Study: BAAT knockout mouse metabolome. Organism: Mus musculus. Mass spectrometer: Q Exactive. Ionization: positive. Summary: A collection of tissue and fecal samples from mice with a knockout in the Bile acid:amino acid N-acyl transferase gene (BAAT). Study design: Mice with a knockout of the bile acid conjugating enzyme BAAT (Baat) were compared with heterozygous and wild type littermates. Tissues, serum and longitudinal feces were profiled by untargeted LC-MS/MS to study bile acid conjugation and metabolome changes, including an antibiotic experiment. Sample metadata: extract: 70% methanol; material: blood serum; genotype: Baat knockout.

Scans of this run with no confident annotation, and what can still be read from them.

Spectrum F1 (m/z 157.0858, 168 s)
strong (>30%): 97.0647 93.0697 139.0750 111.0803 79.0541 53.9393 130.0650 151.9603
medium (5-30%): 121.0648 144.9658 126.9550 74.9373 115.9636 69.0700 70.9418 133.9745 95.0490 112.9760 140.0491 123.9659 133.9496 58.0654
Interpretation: C8H13O3+; most likely C8H12O3 as [M+H]+. No structure assigned. This scan alone may not settle the call. (p = 0.71).
Peak formulas, by exact mass: 69.0700: C5H9+ (loss of C3H4O3); 79.0541: C6H7+ (loss of C2H6O3); 93.0697: C7H9+ (loss of CH2O2 + H2O); 95.0490: C6H7O+ (loss of C2H6O2); 97.0647: C6H9O+ (loss of C2H4O2); 111.0803: C7H11O+ (loss of CH2O2); 121.0648: C8H9O+ (loss of 2 H2O); 139.0750: C8H11O2+ (loss of H2O)

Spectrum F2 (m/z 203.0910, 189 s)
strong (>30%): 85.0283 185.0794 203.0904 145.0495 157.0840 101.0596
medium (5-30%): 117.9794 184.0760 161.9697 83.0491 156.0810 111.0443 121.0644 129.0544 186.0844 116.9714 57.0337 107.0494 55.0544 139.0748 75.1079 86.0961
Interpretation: Tentative composition C9H15O5+. (p = 0.89).
Peak formulas, by exact mass: 55.0544: C4H7+; 57.0337: C3H5O+; 83.0491: C5H7O+; 85.0283: C4H5O2+; 101.0596: C5H9O2+; 107.0494: C7H7O+ (loss of C2H8O4); 111.0443: C6H7O2+ (loss of C3H8O3); 121.0644: C8H9O+ (loss of CH6O4); 129.0544: C6H9O3+ (loss of C3H6O2); 139.0748: C8H11O2+ (loss of CH2O2 + H2O); 145.0495: C6H9O4+ (loss of C3H6O); 203.0904: C9H15O5+ (precursor)

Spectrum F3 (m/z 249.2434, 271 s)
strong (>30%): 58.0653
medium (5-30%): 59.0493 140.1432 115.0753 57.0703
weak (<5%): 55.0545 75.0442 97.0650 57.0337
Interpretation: No formula scored well. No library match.

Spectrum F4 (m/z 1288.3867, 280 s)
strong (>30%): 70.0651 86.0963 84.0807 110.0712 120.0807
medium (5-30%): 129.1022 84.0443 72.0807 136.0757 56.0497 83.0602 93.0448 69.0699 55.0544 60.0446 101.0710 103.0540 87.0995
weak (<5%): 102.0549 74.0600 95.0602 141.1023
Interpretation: Small ions: 136.0757 C8H10NO+, 129.1022 C6H13N2O+, 120.0807 C8H10N+, 110.0712 C5H8N3+, 103.0540 C8H7+, 101.0710 C4H9N2O+, 93.0448 C5H5N2+, 86.0963 C5H12N+, 84.0807 C5H10N+, 84.0443 C4H6NO+, 83.0602 C4H7N2+, 72.0807 C4H10N+, 70.0651 C4H8N+, 69.0699 C5H9+, 60.0446 C2H6NO+, 56.0497 C3H6N+, 55.0544 C4H7+. Often a marker: 136.0757 (tyrosine immonium), 120.0807 (phenylalanine immonium), 110.0712 (histidine immonium); isomers are possible. No formula scored well. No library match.

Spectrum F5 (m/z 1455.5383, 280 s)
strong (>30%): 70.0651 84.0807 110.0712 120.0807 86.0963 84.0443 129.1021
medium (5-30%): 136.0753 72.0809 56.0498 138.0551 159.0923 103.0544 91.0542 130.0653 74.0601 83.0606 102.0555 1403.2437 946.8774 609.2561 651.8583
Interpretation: Small ions: 138.0551 C7H8NO2+, 136.0753 C8H10NO+, 130.0653 C9H8N+, 129.1021 C6H13N2O+, 120.0807 C8H10N+, 110.0712 C5H8N3+, 103.0544 C8H7+, 91.0542 C7H7+, 86.0963 C5H12N+, 84.0807 C5H10N+, 84.0443 C4H6NO+, 83.0606 C4H7N2+, 74.0601 C3H8NO+, 72.0809 C4H10N+, 70.0651 C4H8N+, 56.0498 C3H6N+. Often a marker: 136.0753 (tyrosine immonium), 120.0807 (phenylalanine immonium), 110.0712 (histidine immonium); isomers are possible. No formula scored well. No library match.

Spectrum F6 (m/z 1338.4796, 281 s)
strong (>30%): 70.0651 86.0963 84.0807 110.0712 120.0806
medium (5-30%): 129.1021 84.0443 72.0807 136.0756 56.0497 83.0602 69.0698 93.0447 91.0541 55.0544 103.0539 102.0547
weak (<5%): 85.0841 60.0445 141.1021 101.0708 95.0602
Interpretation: Small ions: 136.0756 C8H10NO+, 129.1021 C6H13N2O+, 120.0806 C8H10N+, 110.0712 C5H8N3+, 103.0539 C8H7+, 102.0547 C4H8NO2+, 93.0447 C5H5N2+, 91.0541 C7H7+, 86.0963 C5H12N+, 84.0807 C5H10N+, 84.0443 C4H6NO+, 83.0602 C4H7N2+, 72.0807 C4H10N+, 70.0651 C4H8N+, 69.0698 C5H9+, 56.0497 C3H6N+, 55.0544 C4H7+. Often a marker: 120.0806 (phenylalanine immonium), 110.0712 (histidine immonium), 86.0963 (leucine or isoleucine immonium); isomers are possible. No formula scored well. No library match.

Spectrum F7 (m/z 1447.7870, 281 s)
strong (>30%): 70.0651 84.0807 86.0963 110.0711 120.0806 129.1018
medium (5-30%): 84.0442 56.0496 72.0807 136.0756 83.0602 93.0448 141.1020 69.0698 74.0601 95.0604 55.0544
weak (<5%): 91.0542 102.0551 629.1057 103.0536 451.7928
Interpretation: Small ions: 141.1020 C7H13N2O+, 136.0756 C8H10NO+, 129.1018 C6H13N2O+, 120.0806 C8H10N+, 110.0711 C5H8N3+, 95.0604 C5H7N2+, 93.0448 C5H5N2+, 86.0963 C5H12N+, 84.0807 C5H10N+, 84.0442 C4H6NO+, 83.0602 C4H7N2+, 74.0601 C3H8NO+, 72.0807 C4H10N+, 70.0651 C4H8N+, 69.0698 C5H9+, 56.0496 C3H6N+, 55.0544 C4H7+. Often a marker: 120.0806 (phenylalanine immonium), 110.0711 (histidine immonium), 86.0963 (leucine or isoleucine immonium); isomers are possible. No formula scored well. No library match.

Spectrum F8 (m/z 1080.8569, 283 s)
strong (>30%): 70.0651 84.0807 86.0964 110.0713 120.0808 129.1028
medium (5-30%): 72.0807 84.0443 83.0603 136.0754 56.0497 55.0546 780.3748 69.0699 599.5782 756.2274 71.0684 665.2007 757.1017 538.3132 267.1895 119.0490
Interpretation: Small ions: 136.0754 C8H10NO+, 120.0808 C8H10N+, 110.0713 C5H8N3+, 86.0964 C5H12N+, 84.0807 C5H10N+, 84.0443 C4H6NO+, 83.0603 C4H7N2+, 72.0807 C4H10N+, 70.0651 C4H8N+, 69.0699 C5H9+, 56.0497 C3H6N+, 55.0546 C4H7+. Often a marker: 120.0808 (phenylalanine immonium), 110.0713 (histidine immonium), 86.0964 (leucine or isoleucine immonium); isomers are possible. No formula scored well. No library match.
